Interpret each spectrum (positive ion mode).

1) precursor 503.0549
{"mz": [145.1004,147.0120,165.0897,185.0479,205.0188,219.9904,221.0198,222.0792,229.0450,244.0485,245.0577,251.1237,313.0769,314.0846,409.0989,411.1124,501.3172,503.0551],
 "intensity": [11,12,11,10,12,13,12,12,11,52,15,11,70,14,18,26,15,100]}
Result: C20H20N2NaO8S2+; most likely C20H20N2O8S2 as [M+Na]+. No structure assigned. Another ion of the same compound would help confirm this. Confidence 0.76. Elutes at 4.1 min.
Peak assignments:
503.0551 = precursor
409.0989 = C20H20NNaO5S+•
244.0485 = C6H14NO7S+
205.0188 = C8H8NNaO2S+•
165.0897 = C8H14NaO2+
147.0120 = C5H7O3S+

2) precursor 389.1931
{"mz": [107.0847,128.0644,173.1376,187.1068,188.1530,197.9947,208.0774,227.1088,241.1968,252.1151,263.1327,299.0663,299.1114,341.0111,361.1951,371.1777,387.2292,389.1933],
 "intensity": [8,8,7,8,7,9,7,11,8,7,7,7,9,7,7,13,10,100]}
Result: Tentative composition C20H30NaO6+. Elutes at 3.9 min.

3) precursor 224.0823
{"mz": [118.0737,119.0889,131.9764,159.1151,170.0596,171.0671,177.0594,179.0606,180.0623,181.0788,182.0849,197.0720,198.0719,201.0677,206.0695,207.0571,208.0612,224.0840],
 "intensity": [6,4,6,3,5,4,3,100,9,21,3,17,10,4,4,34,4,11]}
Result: Mass differences fit NH3 to 207.0571, HCN to 197.0720. Ranked ion formulas (unconfirmed): C13H10N3O+ 0.94. The first would be C13H9N3O as [M+H]+. Under C13H10N3O+: fragments: 207.0571 C13H7N2O+, 197.0720 C12H9N2O+, 179.0606 C12H7N2+. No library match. Elutes at 3.8 min.

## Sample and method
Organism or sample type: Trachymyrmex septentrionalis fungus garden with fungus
Mass spectrometer: maXis
Study design: Fungus gardens of the ant Trachymyrmex septentrionalis colonized with the fungal strain JKS1884 were deconstructed into many sub-samples and extracted for metabolomics. The design maps chemistry across fungus garden pieces, with ants, blanks and standards as controls.
Material: fungus garden
Strain: JKS1884
Extract: dichloromethane-methanol 2:1
Method: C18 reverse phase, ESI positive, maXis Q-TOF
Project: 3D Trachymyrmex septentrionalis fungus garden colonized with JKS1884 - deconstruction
